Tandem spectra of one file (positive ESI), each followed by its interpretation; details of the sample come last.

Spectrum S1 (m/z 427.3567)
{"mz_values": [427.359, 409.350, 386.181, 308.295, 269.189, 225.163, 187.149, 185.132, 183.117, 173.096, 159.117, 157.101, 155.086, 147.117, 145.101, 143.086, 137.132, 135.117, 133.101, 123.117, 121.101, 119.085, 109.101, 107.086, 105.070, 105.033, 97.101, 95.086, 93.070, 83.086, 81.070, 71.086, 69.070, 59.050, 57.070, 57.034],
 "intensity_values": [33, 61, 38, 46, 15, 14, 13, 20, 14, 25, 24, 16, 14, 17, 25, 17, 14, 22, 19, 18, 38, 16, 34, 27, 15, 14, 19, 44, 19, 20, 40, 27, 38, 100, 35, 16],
 "label": ["precursor", "", "", "", "C19H25O+ (loss of C10H22O)", "", "C14H19+", "C14H17+", "C14H15+", "C12H13O+", "C12H15+", "C12H13+", "C12H11+", "C11H15+", "C11H13+", "C11H11+", "C10H17+", "C10H15+", "C10H13+", "C9H15+", "C9H13+", "C9H11+", "C8H13+", "C8H11+", "C8H9+", "C7H5O+", "C7H13+", "C7H11+", "C7H9+", "C6H11+", "C6H9+", "C5H11+", "C5H9+", "C3H7O+", "C4H9+", "C3H5O+"]}
Result: Likely formula C29H46O2 ([M+H]+, ion C29H47O2+). Confidence 0.70. Retention time: 5.3 min.
Chance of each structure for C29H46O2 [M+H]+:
  CCC(CCC(C)C1CCC2C3=CC(=O)C4(O)CC=CCC4(C)C3CCC21C)C(C)C (23%)
  Stigmast-4-ene-3,6-dione, CCC(CCC(C)C1CCC2C3CC(=O)C4=CC(=O)CCC4(C)C3CCC12C)C(C)C (14%)
  CCC(CCC(C)C1CCC2C3=CC=C4CC(O)C5OC5C4(C)C3CCC21C)C(C)C (8%)
  none of these (55%)

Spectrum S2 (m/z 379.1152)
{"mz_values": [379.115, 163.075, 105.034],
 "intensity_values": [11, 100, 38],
 "label": ["precursor", "C10H11O2+", "C7H5O+"]}
Result: Tentative composition C20H20NaO6+. Class: Benzene and substituted derivatives. Confidence 0.68. Retention time: 5.3 min.

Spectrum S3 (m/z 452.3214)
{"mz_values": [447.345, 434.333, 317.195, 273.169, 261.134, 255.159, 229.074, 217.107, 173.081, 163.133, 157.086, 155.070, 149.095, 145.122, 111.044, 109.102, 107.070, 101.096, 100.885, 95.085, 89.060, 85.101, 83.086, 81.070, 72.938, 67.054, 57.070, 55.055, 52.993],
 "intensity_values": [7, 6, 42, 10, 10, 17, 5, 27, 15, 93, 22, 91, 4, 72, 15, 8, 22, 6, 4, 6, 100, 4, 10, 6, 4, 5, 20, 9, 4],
 "label": ["", "", "", "", "", "", "", "C10H17O5+", "C8H13O4+", "C8H19O3+ (*OCCOCCOCCCC)", "C8H13O3+", "C8H11O3+", "", "C8H17O2+ (*CCOCCOCCCC)", "C6H7O2+", "C8H13+", "C4H11O3+", "C6H13O+ (*CCOCCCC)", "", "C7H11+", "C4H9O2+", "C6H13+", "C6H11+", "C6H9+", "", "C5H7+", "C4H9+ (*CCCC)", "C4H7+", ""]}
Result: [M+NH4]+ of C22H42O8, probably Bis[2-(2-butoxyethoxy)ethyl] hexandioate, CCCCOCCOCCOC(=O)CCCCC(=O)OCCOCCOCCCC. Confidence 0.77. Retention time: 5.3 min.
Chance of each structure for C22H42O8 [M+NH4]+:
  Bis[2-(2-butoxyethoxy)ethyl] hexandioate, CCCCOCCOCCOC(=O)CCCCC(=O)OCCOCCOCCCC (77%)
  none of these (23%)

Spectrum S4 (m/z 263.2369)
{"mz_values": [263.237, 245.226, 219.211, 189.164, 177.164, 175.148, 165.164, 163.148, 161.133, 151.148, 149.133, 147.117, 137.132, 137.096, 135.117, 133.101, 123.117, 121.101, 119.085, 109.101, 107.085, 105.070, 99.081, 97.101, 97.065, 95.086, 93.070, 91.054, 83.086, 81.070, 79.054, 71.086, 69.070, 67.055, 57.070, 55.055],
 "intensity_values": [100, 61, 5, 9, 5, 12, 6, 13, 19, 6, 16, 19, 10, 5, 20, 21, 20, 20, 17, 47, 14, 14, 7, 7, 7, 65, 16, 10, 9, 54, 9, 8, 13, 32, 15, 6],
 "label": ["precursor", "C18H29+ (loss of H2O)", "C16H27+ (loss of C2H4O)", "C14H21+ (loss of C4H10O)", "C13H21+ (loss of C5H10O)", "C13H19+ (loss of C5H12O)", "C12H21+ (loss of C6H10O)", "C12H19+ (loss of C6H12O)", "C12H17+ (loss of C6H14O)", "C11H19+ (loss of C7H12O)", "C11H17+ (loss of C7H14O)", "C11H15+ (loss of C7H16O)", "C10H17+ (loss of C8H14O)", "C9H13O+ (loss of C9H18)", "C10H15+ (loss of C8H16O)", "C10H13+ (loss of C8H18O)", "C9H15+ (loss of C9H16O)", "C9H13+ (loss of C9H18O)", "C9H11+ (loss of C9H20O)", "C8H13+ (loss of C10H18O)", "C8H11+ (loss of C10H20O)", "C8H9+ (loss of C10H22O)", "C6H11O+ (loss of C12H20)", "C7H13+ (loss of C11H18O)", "C6H9O+ (loss of C12H22)", "C7H11+ (loss of C11H20O)", "C7H9+ (loss of C11H22O)", "C7H7+ (loss of C11H24O)", "C6H11+ (loss of C12H20O)", "C6H9+ (loss of C12H22O)", "C6H7+ (loss of C12H24O)", "C5H11+ (loss of C13H20O)", "C5H9+ (loss of C13H22O)", "C5H7+ (loss of C13H24O)", "C4H9+", "C4H7+"]}
Result: Ion formula C18H31O+; adduct and structure open. Class: Fatty Acyls. Confidence 1.00. Retention time: 5.3 min.

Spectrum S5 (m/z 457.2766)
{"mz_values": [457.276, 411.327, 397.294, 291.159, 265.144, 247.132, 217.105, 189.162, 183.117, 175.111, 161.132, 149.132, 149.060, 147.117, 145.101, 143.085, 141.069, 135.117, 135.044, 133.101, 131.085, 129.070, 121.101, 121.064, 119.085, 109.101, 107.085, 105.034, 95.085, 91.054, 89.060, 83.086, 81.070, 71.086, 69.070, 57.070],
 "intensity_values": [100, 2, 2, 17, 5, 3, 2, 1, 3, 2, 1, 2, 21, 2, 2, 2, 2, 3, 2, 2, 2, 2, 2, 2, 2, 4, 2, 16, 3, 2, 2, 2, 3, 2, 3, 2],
 "label": ["precursor", "", "", "", "", "C15H19O3+", "C8H18NaO5+", "", "C14H15+", "C12H15O+", "C12H17+", "C11H17+", "C9H9O2+", "C11H15+", "C11H13+", "C11H11+", "C11H9+", "C10H15+", "C8H7O2+", "C10H13+", "C10H11+", "C10H9+", "C9H13+", "C8H9O+", "C9H11+", "C8H13+", "C8H11+", "C7H5O+", "C7H11+", "C7H7+", "C4H9O2+", "C6H11+", "C6H9+", "C5H11+", "C5H9+", "C4H9+"]}
Result: [M+Na]+ of C22H42O8; best candidate, uncertain: Bis[2-(2-butoxyethoxy)ethyl] hexandioate, CCCCOCCOCCOC(=O)CCCCC(=O)OCCOCCOCCCC. Another ion of the same compound would help confirm this. Confidence 0.52. Retention time: 5.3 min.

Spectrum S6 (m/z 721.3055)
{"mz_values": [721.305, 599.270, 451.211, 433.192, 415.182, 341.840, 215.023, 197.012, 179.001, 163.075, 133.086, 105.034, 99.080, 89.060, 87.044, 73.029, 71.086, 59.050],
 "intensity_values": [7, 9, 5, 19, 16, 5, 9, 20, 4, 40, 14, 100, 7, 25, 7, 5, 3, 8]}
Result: Small ions: 133.086 C6H13O3+, 99.080 C6H11O+, 89.060 C4H9O2+, 87.044 C4H7O2+, 73.029 C3H5O2+, 59.050 C3H7O+. Retention time: 5.4 min.

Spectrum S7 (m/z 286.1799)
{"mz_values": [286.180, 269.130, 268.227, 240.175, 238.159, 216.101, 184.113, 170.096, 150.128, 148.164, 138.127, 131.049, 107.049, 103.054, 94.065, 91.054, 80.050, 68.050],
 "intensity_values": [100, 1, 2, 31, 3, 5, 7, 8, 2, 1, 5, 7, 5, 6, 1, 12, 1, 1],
 "label": ["precursor", "", "", "C17H22N+ (loss of CH2O2)", "C17H20N+ (loss of CH4O2)", "C13H14NO2+ (loss of C5H10)", "C13H14N+ (loss of C5H10O2)", "C12H12N+ (loss of C6H12O2)", "C10H16N+ (loss of C8H8O2)", "", "C9H16N+ (loss of C9H8O2)", "C9H7O+ (loss of C9H17NO)", "C7H7O+ (loss of C11H17NO)", "C8H7+ (loss of C10H17NO2)", "C6H8N+ (loss of C12H16O2)", "C7H7+ (loss of C11H17NO2)", "", ""]}
Result: [M+H]+ of C18H23NO2; best candidate, uncertain: 2-(2-pentylpyrrol-1-yl)-3-phenylpropanoic acid, CCCCCc1cccn1C(Cc1ccccc1)C(=O)O. Class: Phenylpropanoic acids. Confidence 0.64. Retention time: 5.3 min.
Chance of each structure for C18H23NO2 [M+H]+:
  2-(2-pentylpyrrol-1-yl)-3-phenylpropanoic acid, CCCCCc1cccn1C(Cc1ccccc1)C(=O)O (64%)
  none of these (36%)

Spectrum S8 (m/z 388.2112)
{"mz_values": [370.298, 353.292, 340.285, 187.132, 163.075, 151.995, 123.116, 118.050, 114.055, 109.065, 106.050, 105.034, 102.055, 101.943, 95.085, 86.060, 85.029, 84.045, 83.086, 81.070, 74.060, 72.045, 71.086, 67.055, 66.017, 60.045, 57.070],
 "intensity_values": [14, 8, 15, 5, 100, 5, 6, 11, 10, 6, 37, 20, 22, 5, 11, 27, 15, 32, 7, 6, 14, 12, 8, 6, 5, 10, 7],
 "label": ["", "", "", "C10H19O3+", "C10H11O2+", "", "C9H15+", "C4H8NO3+", "C5H8NO2+", "C7H9O+", "C3H8NO3+", "C7H5O+", "C4H8NO2+", "", "C7H11+", "C4H8NO+", "C4H5O2+", "C4H6NO+", "C6H11+", "C6H9+", "C3H8NO+", "C3H6NO+", "C5H11+", "C5H7+", "", "C2H6NO+", "C4H9+"]}
Result: Tentative composition C22H30NO5+. Confidence 0.79. Retention time: 5.4 min.

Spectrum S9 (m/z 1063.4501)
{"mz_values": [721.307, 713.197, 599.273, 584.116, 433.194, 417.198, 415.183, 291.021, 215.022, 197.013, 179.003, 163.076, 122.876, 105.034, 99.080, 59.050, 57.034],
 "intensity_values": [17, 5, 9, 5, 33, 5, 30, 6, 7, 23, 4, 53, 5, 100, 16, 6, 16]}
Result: Small ions: 99.080 C6H11O+, 57.034 C3H5O+. Retention time: 5.4 min.

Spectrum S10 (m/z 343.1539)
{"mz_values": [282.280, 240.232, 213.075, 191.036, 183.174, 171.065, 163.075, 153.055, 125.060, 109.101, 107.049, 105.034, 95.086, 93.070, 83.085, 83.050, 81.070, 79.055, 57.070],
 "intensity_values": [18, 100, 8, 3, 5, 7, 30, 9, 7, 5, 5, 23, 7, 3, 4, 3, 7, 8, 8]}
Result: Tentative composition C20H23O5+. Some main peaks are unassigned, so the spectrum may be mixed. Retention time: 5.3 min.

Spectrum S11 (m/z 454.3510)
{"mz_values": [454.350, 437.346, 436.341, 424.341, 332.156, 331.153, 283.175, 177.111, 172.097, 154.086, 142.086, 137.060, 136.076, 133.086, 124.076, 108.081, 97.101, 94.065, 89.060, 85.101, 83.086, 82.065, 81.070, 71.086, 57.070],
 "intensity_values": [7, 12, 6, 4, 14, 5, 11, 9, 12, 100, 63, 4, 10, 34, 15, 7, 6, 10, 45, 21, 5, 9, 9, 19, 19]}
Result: Small ions: 172.097 C8H14NO3+, 154.086 C8H12NO2+, 142.086 C7H12NO2+, 136.076 C8H10NO+, 133.086 C6H13O3+, 124.076 C7H10NO+, 108.081 C7H10N+, 97.101 C7H13+, 94.065 C6H8N+, 89.060 C4H9O2+, 85.101 C6H13+, 83.086 C6H11+, 82.065 C5H8N+, 81.070 C6H9+, 71.086 C5H11+, 57.070 C4H9+. Retention time: 5.4 min.

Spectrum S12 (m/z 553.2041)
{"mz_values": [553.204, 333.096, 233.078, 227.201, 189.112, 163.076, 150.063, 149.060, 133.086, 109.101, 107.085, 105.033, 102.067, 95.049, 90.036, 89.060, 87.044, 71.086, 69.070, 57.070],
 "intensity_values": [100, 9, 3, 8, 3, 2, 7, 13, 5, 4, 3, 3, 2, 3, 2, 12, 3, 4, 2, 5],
 "label": ["precursor", "C15H18NaO7+", "C11H14NaO4+", "C14H27O2+", "C9H17O4+", "C10H11O2+", "", "C9H9O2+", "C6H13O3+", "C8H13+", "C8H11+", "C7H5O+", "", "C6H7O+", "", "C4H9O2+", "C4H7O2+", "C5H11+", "C5H9+", "C4H9+"]}
Result: Likely formula C28H34O10 ([M+Na]+, ion C28H34NaO10+). Another ion of the same compound would help confirm this. Confidence 0.90. Retention time: 5.3 min.

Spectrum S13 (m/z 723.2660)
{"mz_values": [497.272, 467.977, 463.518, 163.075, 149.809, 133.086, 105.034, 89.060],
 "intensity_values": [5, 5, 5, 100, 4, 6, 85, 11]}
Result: Small ions: 133.086 C6H13O3+, 89.060 C4H9O2+. Formula candidates: C39H39N4O10+ (score 0.08, explains 81%). Retention time: 5.3 min.

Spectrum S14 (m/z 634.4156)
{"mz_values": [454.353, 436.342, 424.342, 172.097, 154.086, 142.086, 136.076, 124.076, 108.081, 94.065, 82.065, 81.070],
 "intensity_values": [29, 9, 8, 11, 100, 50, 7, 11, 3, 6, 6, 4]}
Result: Neutral losses: C6H12O6 to 454.353. Formula candidates: C32H60NO11+ (score 0.75, explains 100%). Assuming C32H60NO11+: fragments: 454.353 C26H48NO5+, 436.342 C26H46NO4+, 424.342 C25H46NO4+, 172.097 C8H14NO3+, 154.086 C8H12NO2+, 81.070 C6H9+. Retention time: 5.4 min.

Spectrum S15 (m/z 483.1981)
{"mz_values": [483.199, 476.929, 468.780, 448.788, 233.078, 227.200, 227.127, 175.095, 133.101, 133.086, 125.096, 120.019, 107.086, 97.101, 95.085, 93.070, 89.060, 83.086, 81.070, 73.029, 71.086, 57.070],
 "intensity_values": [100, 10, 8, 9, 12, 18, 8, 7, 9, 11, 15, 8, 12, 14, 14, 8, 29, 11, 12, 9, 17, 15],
 "label": ["precursor", "", "", "", "C11H14NaO4+", "C14H27O2+", "C12H19O4+", "", "C10H13+", "C6H13O3+", "C8H13O+", "", "C8H11+", "C7H13+", "C7H11+", "C7H9+", "C4H9O2+", "C6H11+", "C6H9+", "C3H5O2+", "C5H11+", "C4H9+"]}
Result: Likely formula C25H32O8 ([M+Na]+, ion C25H32NaO8+). Confidence 0.79. Retention time: 5.3 min.

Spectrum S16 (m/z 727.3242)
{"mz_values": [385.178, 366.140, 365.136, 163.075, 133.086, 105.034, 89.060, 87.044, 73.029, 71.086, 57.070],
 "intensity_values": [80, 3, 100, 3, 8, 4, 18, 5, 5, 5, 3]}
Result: Small ions: 133.086 C6H13O3+, 89.060 C4H9O2+, 87.044 C4H7O2+, 71.086 C5H11+. Retention time: 5.4 min.

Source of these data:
Organism: Homo sapiens
Mass spectrometer: Q Exactive
This injection: method: C18 reverse phase, positive ESI, Q Exactive; extract: ethanol-water (1:1); clinical group: Staphylococcus aureus device infection; material: skin swab; time: day 12; treatment: bacteriophage therapy with antibiotics
Dataset: Bacteriophage
MassIVE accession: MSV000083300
